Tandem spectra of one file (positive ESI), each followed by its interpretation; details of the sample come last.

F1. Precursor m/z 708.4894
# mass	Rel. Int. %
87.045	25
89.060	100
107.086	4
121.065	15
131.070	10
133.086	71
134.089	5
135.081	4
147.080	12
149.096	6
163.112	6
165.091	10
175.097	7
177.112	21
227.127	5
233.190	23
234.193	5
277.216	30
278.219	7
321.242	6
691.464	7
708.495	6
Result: [M+NH4]+ of C36H66O12; best candidate, uncertain: Octoxynol-11, CC(C)(C)CC(C)(C)c1ccc(OCCOCCOCCOCCOCCOCCOCCOCCOCCOCCOCCO)cc1. Class: Benzene and substituted derivatives. A better scan would help confirm this. Confidence 0.70. RT = 5.3 min.
Annotated peaks: 87.045 C4H7O2+; 89.060 C4H9O2+; 107.086 C8H11+; 121.065 C8H9O+; 131.070 C6H11O3+; 133.086 C6H13O3+; 147.080 C10H11O+; 149.096 C10H13O+; 163.112 C11H15O+; 165.091 C10H13O2+; 175.097 C8H15O4+; 177.112 C8H17O4+; 227.127 C12H19O4+; 233.190 C16H25O+; 277.216 C18H29O2+; 321.242 C20H33O3+; 691.464 C36H67O12+ (NH3 lost); 708.495 C36H70NO12+ (precursor)
Ranked candidates for C36H66O12 [M+NH4]+: Octoxynol-11, CC(C)(C)CC(C)(C)c1ccc(OCCOCCOCCOCCOCCOCCOCCOCCOCCOCCOCCO)cc1, p=0.70; CCCCCCCCc1ccc(OCCOCCOCCOCCOCCOCCOCCOCCOCCOCCOCCO)cc1, p=0.03; none of these, p=0.27

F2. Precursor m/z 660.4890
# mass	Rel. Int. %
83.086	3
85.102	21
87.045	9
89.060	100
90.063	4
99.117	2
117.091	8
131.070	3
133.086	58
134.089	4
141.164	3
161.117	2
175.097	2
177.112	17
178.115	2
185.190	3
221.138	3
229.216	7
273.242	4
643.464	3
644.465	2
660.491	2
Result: [M+NH4]+ of C32H66O12; a weak lead is CCCCCCCCCCOCCOCCOCCOCCOCCOCCOCCOCCOCCOCCOCCO or something close to it. Class: Organooxygen compounds. Confidence 0.59. RT = 5.2 min.
Annotated peaks: 85.102 C6H13+; 87.045 C4H7O2+; 89.060 C4H9O2+; 117.091 C6H13O2+; 133.086 C6H13O3+; 177.112 C8H17O4+; 229.216 C14H29O2+; 273.242 C16H33O3+; 660.491 C32H70NO12+ (precursor)
Ranked candidates for C32H66O12 [M+NH4]+: CCCCCCCCCCOCCOCCOCCOCCOCCOCCOCCOCCOCCOCCOCCO, p=0.59; none of these, p=0.41

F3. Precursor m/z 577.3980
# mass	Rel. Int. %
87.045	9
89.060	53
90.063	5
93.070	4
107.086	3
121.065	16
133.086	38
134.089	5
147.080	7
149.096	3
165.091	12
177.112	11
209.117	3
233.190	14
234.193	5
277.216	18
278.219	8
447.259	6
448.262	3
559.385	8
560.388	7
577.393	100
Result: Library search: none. No confident formula. By mass alone: 149.096 C10H13O+, 133.086 C6H13O3+, 121.065 C8H9O+, 107.086 C8H11+, 93.070 C7H9+, 89.060 C4H9O2+, 87.045 C4H7O2+. Often a marker: 133.086 (polyethylene glycol unit), 89.060 (polyethylene glycol unit); isomers are possible. RT = 5.3 min

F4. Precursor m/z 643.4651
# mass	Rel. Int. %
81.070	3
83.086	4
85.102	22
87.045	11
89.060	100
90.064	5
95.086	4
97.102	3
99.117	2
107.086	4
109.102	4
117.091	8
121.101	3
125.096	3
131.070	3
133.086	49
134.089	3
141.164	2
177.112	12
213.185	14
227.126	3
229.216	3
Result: Ion formula C32H67O12+; adduct and structure open. Class: Organooxygen compounds. A better scan would help confirm this. Confidence 0.94. RT = 5.2 min.
Annotated peaks: 83.086 C6H11+; 85.102 C6H13+; 87.045 C4H7O2+; 89.060 C4H9O2+; 107.086 C8H11+; 117.091 C6H13O2+; 133.086 C6H13O3+; 177.112 C8H17O4+; 213.185 C13H25O2+

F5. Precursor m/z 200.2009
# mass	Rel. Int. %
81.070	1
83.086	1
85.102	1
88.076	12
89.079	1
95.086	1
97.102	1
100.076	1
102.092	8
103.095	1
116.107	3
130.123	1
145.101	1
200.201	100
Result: Likely Dodecanamide, CCCCCCCCCCCC(N)=O or a close isomer (C12H25NO, [M+H]+). Confidence 0.74. RT = 5.1 min.
Annotated peaks: 81.070 C6H9+; 83.086 C6H11+; 85.102 C6H13+; 88.076 C4H10NO+; 95.086 C7H11+; 97.102 C7H13+; 100.076 C5H10NO+; 102.092 C5H12NO+ (C7H14 lost); 116.107 C6H14NO+ (C6H12 lost); 130.123 C7H16NO+ (C5H10 lost); 200.201 C12H26NO+ (precursor)
Ranked candidates for C12H25NO [M+H]+: Dodecanamide, CCCCCCCCCCCC(N)=O, p=0.74; none of these, p=0.26

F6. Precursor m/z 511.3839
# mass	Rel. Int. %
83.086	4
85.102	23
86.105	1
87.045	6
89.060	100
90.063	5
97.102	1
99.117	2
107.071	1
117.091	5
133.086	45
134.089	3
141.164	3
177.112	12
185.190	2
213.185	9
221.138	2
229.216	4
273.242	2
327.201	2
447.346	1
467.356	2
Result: Best ion formula, uncertain: C26H55O9+. Confidence 0.64. RT = 5.2 min.
Annotated peaks: 85.102 C6H13+; 87.045 C4H7O2+; 89.060 C4H9O2+; 117.091 C6H13O2+; 133.086 C6H13O3+; 177.112 C8H17O4+; 213.185 C13H25O2+
Ranked candidates for C26H54O9 [M+H]+: CCCCCCCCCCOCCOCCOCCOCCOCCOCCOCCOCCO, p=0.32; CC(C)CCCCCCCOCCOCCOCCOCCOCCOCCOCCOCCO, p=0.03; none of these, p=0.65

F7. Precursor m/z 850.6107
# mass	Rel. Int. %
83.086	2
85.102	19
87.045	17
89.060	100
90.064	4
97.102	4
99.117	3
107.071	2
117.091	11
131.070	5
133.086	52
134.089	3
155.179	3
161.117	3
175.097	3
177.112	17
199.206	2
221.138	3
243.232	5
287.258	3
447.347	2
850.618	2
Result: [M+NH4]+ of C41H84O16; a weak lead is CCCCCCCCCCCOCCOCCOCCOCCOCCOCCOCCOCCOCCOCCOCCOCCOCCOCCOCCO or something close to it. Class: Organooxygen compounds. Confidence 0.52. RT = 5.3 min.
Annotated peaks: 85.102 C6H13+; 87.045 C4H7O2+; 89.060 C4H9O2+; 117.091 C6H13O2+; 131.070 C6H11O3+; 133.086 C6H13O3+; 177.112 C8H17O4+; 243.232 C15H31O2+; 850.618 C41H88NO16+ (precursor)
Ranked candidates for C41H84O16 [M+NH4]+: CCCCCCCCCCCOCCOCCOCCOCCOCCOCCOCCOCCOCCOCCOCCOCCOCCOCCOCCO, p=0.40; none of these, p=0.60

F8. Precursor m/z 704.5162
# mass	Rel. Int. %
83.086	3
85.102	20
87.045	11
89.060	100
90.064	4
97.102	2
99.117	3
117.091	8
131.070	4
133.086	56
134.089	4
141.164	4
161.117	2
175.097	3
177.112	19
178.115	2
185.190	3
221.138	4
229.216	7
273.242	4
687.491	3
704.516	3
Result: [M+NH4]+ of C34H70O13; a weak lead is CCCCCCCCCCOCCOCCOCCOCCOCCOCCOCCOCCOCCOCCOCCOCCO or something close to it. Class: Organooxygen compounds. Confidence 0.54. RT = 5.2 min.
Annotated peaks: 85.102 C6H13+; 87.045 C4H7O2+; 89.060 C4H9O2+; 117.091 C6H13O2+; 133.086 C6H13O3+; 177.112 C8H17O4+; 221.138 C10H21O5+; 229.216 C14H29O2+; 704.516 C34H74NO13+ (precursor)
Ranked candidates for C34H70O13 [M+NH4]+: CCCCCCCCCCOCCOCCOCCOCCOCCOCCOCCOCCOCCOCCOCCOCCO, p=0.54; none of these, p=0.46

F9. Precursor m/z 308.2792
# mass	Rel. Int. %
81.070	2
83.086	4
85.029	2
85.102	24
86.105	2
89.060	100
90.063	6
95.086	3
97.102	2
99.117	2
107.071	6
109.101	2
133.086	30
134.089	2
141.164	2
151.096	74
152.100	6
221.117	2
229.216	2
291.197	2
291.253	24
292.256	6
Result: [M+NH4]+ of C16H34O4; a weak lead is 2-[2-(2-decoxyethoxy)ethoxy]ethanol, CCCCCCCCCCOCCOCCOCCO or something close to it. Class: Organooxygen compounds. Confidence 0.56. RT = 5.3 min.
Annotated peaks: 85.102 C6H13+; 107.071 C4H11O3+; 151.096 C6H15O4+; 291.253 C16H35O4+ (NH3 lost)
Ranked candidates for C16H34O4 [M+NH4]+: 2-[2-(2-decoxyethoxy)ethoxy]ethanol, CCCCCCCCCCOCCOCCOCCO, p=0.56; 2-[2-[2-(8-methylnonoxy)ethoxy]ethoxy]ethanol, CC(C)CCCCCCCOCCOCCOCCO, p=0.11; none of these, p=0.33

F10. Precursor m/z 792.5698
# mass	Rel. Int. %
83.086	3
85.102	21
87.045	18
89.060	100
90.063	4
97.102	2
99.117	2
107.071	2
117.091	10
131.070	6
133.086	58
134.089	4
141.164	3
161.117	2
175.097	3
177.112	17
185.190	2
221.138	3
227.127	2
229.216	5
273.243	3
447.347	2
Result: [M+NH4]+ of C38H78O15; a weak lead is CCCCCCCCCCOCCOCCOCCOCCOCCOCCOCCOCCOCCOCCOCCOCCOCCOCCO or something close to it. Class: Organooxygen compounds. Confidence 0.69. RT = 5.2 min.
Annotated peaks: 85.102 C6H13+; 87.045 C4H7O2+; 89.060 C4H9O2+; 117.091 C6H13O2+; 131.070 C6H11O3+; 133.086 C6H13O3+; 177.112 C8H17O4+; 229.216 C14H29O2+
Ranked candidates for C38H78O15 [M+NH4]+: CCCCCCCCCCOCCOCCOCCOCCOCCOCCOCCOCCOCCOCCOCCOCCOCCOCCO, p=0.69; none of these, p=0.31

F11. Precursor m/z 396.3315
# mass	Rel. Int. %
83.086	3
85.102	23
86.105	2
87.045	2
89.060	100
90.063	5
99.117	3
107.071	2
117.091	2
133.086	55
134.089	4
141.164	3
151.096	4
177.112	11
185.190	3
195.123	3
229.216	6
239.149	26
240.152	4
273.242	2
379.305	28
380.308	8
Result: [M+NH4]+ of C20H42O6; a weak lead is 2-[2-[2-[2-(2-decoxyethoxy)ethoxy]ethoxy]ethoxy]ethanol, CCCCCCCCCCOCCOCCOCCOCCOCCO or something close to it. Class: Organooxygen compounds. Confidence 0.51. RT = 5.3 min.
Annotated peaks: 85.102 C6H13+; 89.060 C4H9O2+; 133.086 C6H13O3+; 177.112 C8H17O4+; 239.149 C10H23O6+; 379.305 C20H43O6+ (NH3 lost)
Ranked candidates for C20H42O6 [M+NH4]+: 2-[2-[2-[2-(2-decoxyethoxy)ethoxy]ethoxy]ethoxy]ethanol, CCCCCCCCCCOCCOCCOCCOCCOCCO, p=0.51; CCCCC(C)CCCCOCCOCCOCCOCCOCCO, p=0.06; CCCCCCC(C)CCOCCOCCOCCOCCOCCO, p=0.05; CC(C)CCCCCCCOCCOCCOCCOCCOCCO, p=0.04; CCCCCC(C)CCCOCCOCCOCCOCCOCCO, p=0.04; none of these, p=0.30

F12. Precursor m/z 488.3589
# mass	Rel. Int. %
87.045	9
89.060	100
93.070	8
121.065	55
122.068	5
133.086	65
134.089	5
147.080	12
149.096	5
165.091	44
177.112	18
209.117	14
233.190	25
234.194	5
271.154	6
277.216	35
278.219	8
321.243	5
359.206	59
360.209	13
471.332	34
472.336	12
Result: Likely CC(C)(C)CC(C)(C)c1ccc(OCCOCCOCCOCCOCCOCCO)cc1 (C26H46O7, [M+NH4]+). Class: Benzene and substituted derivatives. Confidence 0.76. RT = 5.3 min.
Annotated peaks: 87.045 C4H7O2+; 93.070 C7H9+; 121.065 C8H9O+; 147.080 C10H11O+; 149.096 C10H13O+; 165.091 C10H13O2+; 209.117 C12H17O3+; 233.190 C16H25O+; 271.154 C14H23O5+; 359.206 C18H31O7+; 471.332 C26H47O7+ (NH3 lost)
Ranked candidates for C26H46O7 [M+NH4]+: CC(C)(C)CC(C)(C)c1ccc(OCCOCCOCCOCCOCCOCCO)cc1, p=0.76; none of these, p=0.24

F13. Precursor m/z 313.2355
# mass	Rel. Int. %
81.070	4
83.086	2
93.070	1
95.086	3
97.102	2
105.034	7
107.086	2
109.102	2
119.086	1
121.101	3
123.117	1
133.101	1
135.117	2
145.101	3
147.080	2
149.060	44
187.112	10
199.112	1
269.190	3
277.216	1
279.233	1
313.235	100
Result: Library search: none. No confident formula. By mass alone: 121.101 C9H13+, 109.102 C8H13+, 95.086 C7H11+, 81.070 C6H9+. RT = 5.2 min

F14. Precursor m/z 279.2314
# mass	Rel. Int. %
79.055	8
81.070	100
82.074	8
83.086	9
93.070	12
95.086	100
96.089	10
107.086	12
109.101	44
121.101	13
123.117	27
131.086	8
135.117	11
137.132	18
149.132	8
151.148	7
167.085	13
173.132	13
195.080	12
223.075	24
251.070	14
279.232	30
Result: Likely the lipid FA 18:3 (C18H30O2, [M+H]+). Confidence 0.82. RT = 5.3 min.
Annotated peaks: 79.055 C6H7+; 81.070 C6H9+; 83.086 C6H11+; 93.070 C7H9+; 95.086 C7H11+; 107.086 C8H11+; 109.101 C8H13+; 121.101 C9H13+; 123.117 C9H15+; 131.086 C10H11+; 135.117 C10H15+; 137.132 C10H17+; 149.132 C11H17+; 151.148 C11H19+; 279.232 C18H31O2+ (precursor)

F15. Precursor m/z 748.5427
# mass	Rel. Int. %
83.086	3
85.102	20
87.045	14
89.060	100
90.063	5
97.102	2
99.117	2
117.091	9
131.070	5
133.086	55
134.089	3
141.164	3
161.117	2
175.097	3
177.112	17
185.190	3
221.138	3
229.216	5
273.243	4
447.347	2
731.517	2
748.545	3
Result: [M+NH4]+ of C36H74O14; a weak lead is CCCCCCCCCCOCCOCCOCCOCCOCCOCCOCCOCCOCCOCCOCCOCCOCCO or something close to it. Class: Organooxygen compounds. A better scan would help confirm this. Confidence 0.52. RT = 5.2 min.
Annotated peaks: 85.102 C6H13+; 87.045 C4H7O2+; 89.060 C4H9O2+; 117.091 C6H13O2+; 131.070 C6H11O3+; 133.086 C6H13O3+; 177.112 C8H17O4+; 229.216 C14H29O2+; 748.545 C36H78NO14+ (precursor)
Ranked candidates for C36H74O14 [M+NH4]+: CCCCCCCCCCOCCOCCOCCOCCOCCOCCOCCOCCOCCOCCOCCOCCOCCO, p=0.52; none of these, p=0.48

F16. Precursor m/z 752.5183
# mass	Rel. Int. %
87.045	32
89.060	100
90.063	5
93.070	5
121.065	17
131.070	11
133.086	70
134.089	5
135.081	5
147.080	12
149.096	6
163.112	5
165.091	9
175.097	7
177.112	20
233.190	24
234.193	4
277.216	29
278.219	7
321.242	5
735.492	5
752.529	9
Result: [M+NH4]+ of C38H70O13; best candidate, uncertain: CC(C)(C)CC(C)(C)c1ccc(OCCOCCOCCOCCOCCOCCOCCOCCOCCOCCOCCOCCO)cc1. Class: Benzene and substituted derivatives. Confidence 0.58. RT = 5.3 min.
Annotated peaks: 87.045 C4H7O2+; 89.060 C4H9O2+; 93.070 C7H9+; 121.065 C8H9O+; 131.070 C6H11O3+; 133.086 C6H13O3+; 147.080 C10H11O+; 149.096 C10H13O+; 163.112 C11H15O+; 165.091 C10H13O2+; 175.097 C8H15O4+; 177.112 C8H17O4+; 233.190 C16H25O+; 277.216 C18H29O2+; 321.242 C20H33O3+; 735.492 C38H71O13+ (NH3 lost)
Ranked candidates for C38H70O13 [M+NH4]+: CC(C)(C)CC(C)(C)c1ccc(OCCOCCOCCOCCOCCOCCOCCOCCOCCOCCOCCOCCO)cc1, p=0.58; CCCCCCCCc1ccc(OCCOCCOCCOCCOCCOCCOCCOCCOCCOCCOCCOCCO)cc1, p=0.08; none of these, p=0.34

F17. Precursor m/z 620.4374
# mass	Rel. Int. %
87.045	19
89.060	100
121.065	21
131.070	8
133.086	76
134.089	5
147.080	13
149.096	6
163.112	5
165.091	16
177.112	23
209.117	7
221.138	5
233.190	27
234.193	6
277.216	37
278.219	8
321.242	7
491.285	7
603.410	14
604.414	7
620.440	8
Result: [M+NH4]+ of C32H58O10; best candidate, uncertain: Igepal CA, CC(C)(C)CC(C)(C)c1ccc(OCCOCCOCCOCCOCCOCCOCCOCCOCCO)cc1. Class: Benzene and substituted derivatives. Confidence 0.56. RT = 5.3 min.
Annotated peaks: 87.045 C4H7O2+; 89.060 C4H9O2+; 121.065 C8H9O+; 131.070 C6H11O3+; 133.086 C6H13O3+; 147.080 C10H11O+; 149.096 C10H13O+; 163.112 C11H15O+; 165.091 C10H13O2+; 177.112 C8H17O4+; 209.117 C12H17O3+; 221.138 C10H21O5+; 233.190 C16H25O+; 277.216 C18H29O2+; 321.242 C20H33O3+; 491.285 C24H43O10+; 603.410 C32H59O10+ (NH3 lost); 620.440 C32H62NO10+ (precursor)
Ranked candidates for C32H58O10 [M+NH4]+: Igepal CA, CC(C)(C)CC(C)(C)c1ccc(OCCOCCOCCOCCOCCOCCOCCOCCOCCO)cc1, p=0.56; CCCCCCCCc1ccc(OCCOCCOCCOCCOCCOCCOCCOCCOCCO)cc1, p=0.13; none of these, p=0.31

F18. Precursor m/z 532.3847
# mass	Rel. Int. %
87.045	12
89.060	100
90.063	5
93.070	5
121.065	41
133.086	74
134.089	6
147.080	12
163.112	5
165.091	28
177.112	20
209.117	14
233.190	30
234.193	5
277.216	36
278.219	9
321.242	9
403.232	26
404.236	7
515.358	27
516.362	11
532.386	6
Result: Likely CC(C)(C)CC(C)(C)c1ccc(OCCOCCOCCOCCOCCOCCOCCO)cc1 (C28H50O8, [M+NH4]+). Confidence 0.77. RT = 5.3 min.
Annotated peaks: 87.045 C4H7O2+; 93.070 C7H9+; 121.065 C8H9O+; 147.080 C10H11O+; 163.112 C11H15O+; 165.091 C10H13O2+; 209.117 C12H17O3+; 233.190 C16H25O+; 277.216 C18H29O2+; 403.232 C20H35O8+; 515.358 C28H51O8+ (NH3 lost); 532.386 C28H54NO8+ (precursor)
Ranked candidates for C28H50O8 [M+NH4]+: CC(C)(C)CC(C)(C)c1ccc(OCCOCCOCCOCCOCCOCCOCCO)cc1, p=0.77; none of these, p=0.23

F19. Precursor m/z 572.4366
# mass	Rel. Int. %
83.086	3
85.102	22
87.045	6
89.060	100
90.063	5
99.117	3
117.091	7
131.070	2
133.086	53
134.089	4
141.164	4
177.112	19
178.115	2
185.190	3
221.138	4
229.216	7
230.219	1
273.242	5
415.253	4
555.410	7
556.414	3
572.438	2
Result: [M+NH4]+ of C28H58O10; a weak lead is CCCCCCCCCCOCCOCCOCCOCCOCCOCCOCCOCCOCCO or something close to it. Class: Organooxygen compounds. Confidence 0.52. RT = 5.2 min.
Annotated peaks: 85.102 C6H13+; 87.045 C4H7O2+; 89.060 C4H9O2+; 117.091 C6H13O2+; 133.086 C6H13O3+; 177.112 C8H17O4+; 229.216 C14H29O2+; 273.242 C16H33O3+; 415.253 C18H39O10+; 555.410 C28H59O10+ (NH3 lost); 572.438 C28H62NO10+ (precursor)
Ranked candidates for C28H58O10 [M+NH4]+: CCCCCCCCCCOCCOCCOCCOCCOCCOCCOCCOCCOCCO, p=0.52; CC(C)CCCCCCCOCCOCCOCCOCCOCCOCCOCCOCCOCCO, p=0.04; none of these, p=0.44

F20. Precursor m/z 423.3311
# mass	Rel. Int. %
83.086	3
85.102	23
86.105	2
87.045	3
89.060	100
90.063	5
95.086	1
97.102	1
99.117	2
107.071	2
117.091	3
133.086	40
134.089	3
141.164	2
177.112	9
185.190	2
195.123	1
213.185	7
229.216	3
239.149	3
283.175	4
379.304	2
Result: [M+H]+ of C22H46O7; a weak lead is CCCCCCCCCCOCCOCCOCCOCCOCCOCCO or something close to it. Class: Organooxygen compounds. Confidence 0.63. RT = 5.3 min.
Annotated peaks: 85.102 C6H13+; 89.060 C4H9O2+; 133.086 C6H13O3+; 177.112 C8H17O4+; 213.185 C13H25O2+; 283.175 C12H27O7+
Ranked candidates for C22H46O7 [M+H]+: CCCCCCCCCCOCCOCCOCCOCCOCCOCCO, p=0.63; CCCCCC(CCC)COCCOCCOCCOCCOCCOCCO, p=0.05; none of these, p=0.32

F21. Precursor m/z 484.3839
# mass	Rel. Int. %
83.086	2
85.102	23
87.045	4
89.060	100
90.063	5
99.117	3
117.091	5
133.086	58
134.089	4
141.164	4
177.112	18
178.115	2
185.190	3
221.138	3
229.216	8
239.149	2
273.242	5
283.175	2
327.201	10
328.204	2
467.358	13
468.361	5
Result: [M+NH4]+ of C24H50O8; a weak lead is CCCCCCCCCCOCCOCCOCCOCCOCCOCCOCCO or something close to it. Class: Organooxygen compounds. Confidence 0.66. RT = 5.2 min.
Annotated peaks: 85.102 C6H13+; 89.060 C4H9O2+; 117.091 C6H13O2+; 133.086 C6H13O3+; 177.112 C8H17O4+; 229.216 C14H29O2+; 327.201 C14H31O8+; 467.358 C24H51O8+ (NH3 lost)
Ranked candidates for C24H50O8 [M+NH4]+: CCCCCCCCCCOCCOCCOCCOCCOCCOCCOCCO, p=0.66; none of these, p=0.34

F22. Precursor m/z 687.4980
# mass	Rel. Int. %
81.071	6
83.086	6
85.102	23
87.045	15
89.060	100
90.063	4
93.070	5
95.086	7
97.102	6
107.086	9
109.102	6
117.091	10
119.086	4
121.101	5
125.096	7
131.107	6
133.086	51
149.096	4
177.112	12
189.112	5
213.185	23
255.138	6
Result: Best ion formula, uncertain: C34H67N6O8+. This spectrum alone may not be enough to confirm it. Confidence 0.69. RT = 5.2 min.
Annotated peaks: 81.071 C6H9+; 83.086 C6H11+; 85.102 C6H13+; 87.045 C4H7O2+; 93.070 C7H9+; 95.086 C7H11+; 97.102 C7H13+; 107.086 C8H11+; 109.102 C8H13+; 117.091 C6H13O2+; 119.086 C9H11+; 121.101 C9H13+; 125.096 C8H13O+; 131.107 C7H15O2+; 189.112 C9H17O4+; 213.185 C13H25O2+; 255.138 C17H19O2+

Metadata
Source given for the study: environmental samples
Instrument: Q Exactive
Study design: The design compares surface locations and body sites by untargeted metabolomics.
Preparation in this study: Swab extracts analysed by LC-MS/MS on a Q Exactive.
Material: car surface swab
Area: Driver
Study: MS Human habitat Group 3
Accession: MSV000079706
